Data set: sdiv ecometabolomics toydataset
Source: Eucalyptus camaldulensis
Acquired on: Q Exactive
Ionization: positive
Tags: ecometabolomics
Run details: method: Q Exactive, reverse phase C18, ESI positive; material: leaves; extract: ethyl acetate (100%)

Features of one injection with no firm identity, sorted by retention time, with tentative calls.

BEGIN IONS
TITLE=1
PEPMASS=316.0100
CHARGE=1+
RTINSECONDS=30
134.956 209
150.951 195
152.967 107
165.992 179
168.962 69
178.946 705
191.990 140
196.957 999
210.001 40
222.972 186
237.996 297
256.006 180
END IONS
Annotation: Reads as inorganic or metal-containing ion.

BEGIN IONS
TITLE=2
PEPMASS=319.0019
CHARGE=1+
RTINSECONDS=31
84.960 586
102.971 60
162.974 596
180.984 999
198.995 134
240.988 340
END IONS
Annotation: Reads as inorganic or metal-containing ion.

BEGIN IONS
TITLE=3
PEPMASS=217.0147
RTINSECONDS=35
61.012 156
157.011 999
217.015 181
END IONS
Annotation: Best ion formula, uncertain: C6H10NaO5S+. This spectrum alone may not be enough to confirm it.
Peaks: 61.012 C2H5S+ loss of C4H5NaO5; 157.011 C4H6NaO5+ loss of C2H4S; 217.015 C6H10NaO5S+ (precursor)

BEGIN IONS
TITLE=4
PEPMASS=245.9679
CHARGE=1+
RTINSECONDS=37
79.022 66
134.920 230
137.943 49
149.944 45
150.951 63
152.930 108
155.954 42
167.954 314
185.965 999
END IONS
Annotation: Reads as inorganic or metal-containing ion.

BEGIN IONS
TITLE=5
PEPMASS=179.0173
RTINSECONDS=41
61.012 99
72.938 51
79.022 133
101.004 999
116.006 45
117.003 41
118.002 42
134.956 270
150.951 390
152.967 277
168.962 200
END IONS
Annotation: Best ion formula, uncertain: C4H12NaO2S2+. Some main peaks are unassigned, so the spectrum may be mixed.

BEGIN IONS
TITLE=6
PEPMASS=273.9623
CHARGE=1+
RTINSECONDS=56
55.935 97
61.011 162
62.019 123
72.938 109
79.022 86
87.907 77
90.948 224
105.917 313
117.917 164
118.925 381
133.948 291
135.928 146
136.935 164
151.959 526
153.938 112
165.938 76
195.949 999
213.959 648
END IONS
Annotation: Reads as inorganic or metal-containing ion.

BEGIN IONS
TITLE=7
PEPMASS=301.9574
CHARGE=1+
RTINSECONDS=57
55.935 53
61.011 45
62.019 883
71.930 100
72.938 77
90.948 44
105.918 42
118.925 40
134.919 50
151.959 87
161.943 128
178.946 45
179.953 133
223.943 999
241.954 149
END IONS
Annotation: Reads as inorganic or metal-containing ion.

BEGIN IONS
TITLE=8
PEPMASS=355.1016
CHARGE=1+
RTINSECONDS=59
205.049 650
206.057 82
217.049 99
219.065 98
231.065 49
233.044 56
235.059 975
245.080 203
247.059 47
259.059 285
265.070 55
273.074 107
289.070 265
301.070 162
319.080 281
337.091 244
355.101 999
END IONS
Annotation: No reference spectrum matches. Ranked ion formulas (unconfirmed): C10H20N4O8P+, score 0.77; C15H16N4NaO5+, score 0.13. Top candidate: [M+H]+ of C10H19N4O8P. Under C10H20N4O8P+: assigned ions: 337.091 C10H18N4O7P+, 319.080 C10H16N4O6P+, 301.070 C10H14N4O5P+, 289.070 C9H14N4O5P+, 265.070 C7H14N4O5P+, 235.059 C6H12N4O4P+, 233.044 C6H10N4O4P+, 231.065 C7H12N4O3P+, 219.065 C6H12N4O3P+, 217.049 C6H10N4O3P+, 206.057 C9H8N3O3+, 205.049 C5H10N4O3P+. Mass differences fit H2O to 337.091, 2 H2O to 319.080, 3 H2O to 301.070.

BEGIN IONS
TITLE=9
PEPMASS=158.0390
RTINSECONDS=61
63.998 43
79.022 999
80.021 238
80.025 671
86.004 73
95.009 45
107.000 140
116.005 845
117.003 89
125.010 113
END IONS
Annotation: Best ion formula, uncertain: C4H13O2S2+. The selected precursor is its M+1 isotope peak.

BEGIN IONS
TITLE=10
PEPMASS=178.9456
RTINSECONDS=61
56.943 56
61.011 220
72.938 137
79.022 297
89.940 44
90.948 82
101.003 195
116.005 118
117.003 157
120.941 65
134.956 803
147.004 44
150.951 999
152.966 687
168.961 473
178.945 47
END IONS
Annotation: Reads as inorganic or metal-containing ion.

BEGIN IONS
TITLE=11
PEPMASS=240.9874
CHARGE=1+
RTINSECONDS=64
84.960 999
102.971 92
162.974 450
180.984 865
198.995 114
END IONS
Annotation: Reads as inorganic or metal-containing ion.

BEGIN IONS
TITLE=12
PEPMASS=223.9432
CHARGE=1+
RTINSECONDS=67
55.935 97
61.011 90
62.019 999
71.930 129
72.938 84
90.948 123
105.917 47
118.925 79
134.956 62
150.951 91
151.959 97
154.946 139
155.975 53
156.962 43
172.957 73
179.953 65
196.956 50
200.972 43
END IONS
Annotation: Reads as inorganic or metal-containing ion.

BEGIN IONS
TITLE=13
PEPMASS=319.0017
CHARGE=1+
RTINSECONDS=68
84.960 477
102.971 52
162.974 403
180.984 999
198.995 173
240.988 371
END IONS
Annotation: Reads as inorganic or metal-containing ion.

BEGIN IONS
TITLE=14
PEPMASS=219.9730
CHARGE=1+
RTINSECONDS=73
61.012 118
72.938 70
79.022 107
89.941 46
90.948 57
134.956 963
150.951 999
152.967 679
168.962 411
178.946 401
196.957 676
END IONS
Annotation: Reads as inorganic or metal-containing ion.

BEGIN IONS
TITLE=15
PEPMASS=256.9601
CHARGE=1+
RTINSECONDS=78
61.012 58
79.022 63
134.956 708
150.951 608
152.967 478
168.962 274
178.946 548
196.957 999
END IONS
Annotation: Reads as inorganic or metal-containing ion.

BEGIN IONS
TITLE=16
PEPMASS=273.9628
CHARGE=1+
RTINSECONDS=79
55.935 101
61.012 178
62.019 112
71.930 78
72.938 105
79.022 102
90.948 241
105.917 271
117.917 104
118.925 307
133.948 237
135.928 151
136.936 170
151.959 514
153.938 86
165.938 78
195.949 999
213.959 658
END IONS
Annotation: Reads as inorganic or metal-containing ion.

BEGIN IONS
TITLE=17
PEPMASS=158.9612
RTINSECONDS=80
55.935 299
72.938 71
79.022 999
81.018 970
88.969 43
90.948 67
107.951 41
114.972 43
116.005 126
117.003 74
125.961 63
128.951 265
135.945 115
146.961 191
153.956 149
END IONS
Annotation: Reads as inorganic or metal-containing ion.

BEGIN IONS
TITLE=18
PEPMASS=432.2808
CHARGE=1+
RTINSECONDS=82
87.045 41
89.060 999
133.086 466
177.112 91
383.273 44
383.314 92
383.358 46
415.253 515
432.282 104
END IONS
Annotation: Likely Nonaethylene glycol, OCCOCCOCCOCCOCCOCCOCCOCCOCCO (C18H38O10, [M+NH4]+).
Structure candidates for C18H38O10 [M+NH4]+, most likely first: Nonaethylene glycol, OCCOCCOCCOCCOCCOCCOCCOCCOCCO 0.86; something else 0.14
Peaks: 87.045 C4H7O2+; 89.060 C4H9O2+; 133.086 C6H13O3+; 177.112 C8H17O4+; 415.253 C18H39O10+ loss of NH3; 432.282 C18H42NO10+ (precursor)

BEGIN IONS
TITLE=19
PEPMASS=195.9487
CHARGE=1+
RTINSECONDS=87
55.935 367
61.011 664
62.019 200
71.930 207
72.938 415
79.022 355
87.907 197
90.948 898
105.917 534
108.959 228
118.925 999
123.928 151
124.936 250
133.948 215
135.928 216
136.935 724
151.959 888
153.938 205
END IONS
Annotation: Reads as inorganic or metal-containing ion.

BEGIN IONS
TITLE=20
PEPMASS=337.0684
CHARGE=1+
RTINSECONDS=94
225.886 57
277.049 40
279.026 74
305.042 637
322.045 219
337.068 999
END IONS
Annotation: Best ion formula, uncertain: C17H14NaO6+.
Peaks: 277.049 C15H10NaO4+ loss of C2H4O2; 279.026 C14H8NaO5+ loss of C3H6O; 305.042 C16H10NaO5+ loss of CH4O; 322.045 C16H11NaO6+•; 337.068 C17H14NaO6+ (precursor)

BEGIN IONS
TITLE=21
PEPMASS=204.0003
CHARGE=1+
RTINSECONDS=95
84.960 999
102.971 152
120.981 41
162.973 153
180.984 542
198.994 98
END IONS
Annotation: Reads as inorganic or metal-containing ion.

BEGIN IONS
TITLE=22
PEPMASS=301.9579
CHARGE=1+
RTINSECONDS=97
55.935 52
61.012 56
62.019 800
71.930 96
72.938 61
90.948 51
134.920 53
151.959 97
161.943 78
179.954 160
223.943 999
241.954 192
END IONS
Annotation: Reads as inorganic or metal-containing ion.

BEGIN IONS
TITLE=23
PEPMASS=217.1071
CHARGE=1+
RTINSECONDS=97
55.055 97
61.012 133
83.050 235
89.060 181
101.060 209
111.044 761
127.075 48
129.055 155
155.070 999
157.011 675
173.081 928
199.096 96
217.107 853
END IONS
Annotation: Tentatively Lactone G (AA-DEG), O=C1CCCCC(=O)OCCOCCO1 (C10H16O5, [M+H]+).
Structure candidates for C10H16O5 [M+H]+, most likely first: Lactone G (AA-DEG), O=C1CCCCC(=O)OCCOCCO1 0.61; 9,10-dimethyl-1,4,7-trioxacycloundecane-8,11-dione, CC1C(=O)OCCOCCOC(=O)C1C 0.03; something else 0.36
Peaks: 55.055 C4H7+ loss of C6H10O5; 83.050 C5H7O+ loss of C5H10O4; 89.060 C4H9O2+ loss of C6H8O3; 101.060 C5H9O2+ loss of C5H8O3; 111.044 C6H7O2+ loss of C4H10O3; 127.075 C7H11O2+ loss of C3H6O3; 129.055 C6H9O3+ loss of C4H8O2; 155.070 C8H11O3+ loss of C2H6O2; 173.081 C8H13O4+ loss of C2H4O; 199.096 C10H15O4+ loss of H2O; 217.107 C10H17O5+ (precursor)

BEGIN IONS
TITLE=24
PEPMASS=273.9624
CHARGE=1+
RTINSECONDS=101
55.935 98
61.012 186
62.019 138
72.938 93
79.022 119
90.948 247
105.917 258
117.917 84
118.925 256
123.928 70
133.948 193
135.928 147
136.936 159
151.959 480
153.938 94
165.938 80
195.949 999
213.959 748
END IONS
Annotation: Reads as inorganic or metal-containing ion.

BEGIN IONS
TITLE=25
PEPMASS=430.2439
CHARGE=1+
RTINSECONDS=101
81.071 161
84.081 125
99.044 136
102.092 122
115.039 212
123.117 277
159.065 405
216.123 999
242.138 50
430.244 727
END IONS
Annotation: Likely COC(=O)CCC(=O)OCCN1C(C)(C)CC(OC(=O)CCC(=O)OC)CC1(C)C (C21H35NO8, [M+H]+). Class: Carboxylic acids and derivatives.
Structure candidates for C21H35NO8 [M+H]+, most likely first: COC(=O)CCC(=O)OCCN1C(C)(C)CC(OC(=O)CCC(=O)OC)CC1(C)C 0.77; something else 0.23
Peaks: 81.071 C6H9+; 84.081 C5H10N+ tetrahydropyridinium (piperidine type); 99.044 C5H7O2+; 102.092 C5H12NO+; 115.039 C5H7O3+; 123.117 C9H15+; 159.065 C7H11O4+; 216.123 C10H18NO4+; 430.244 C21H36NO8+ (precursor)
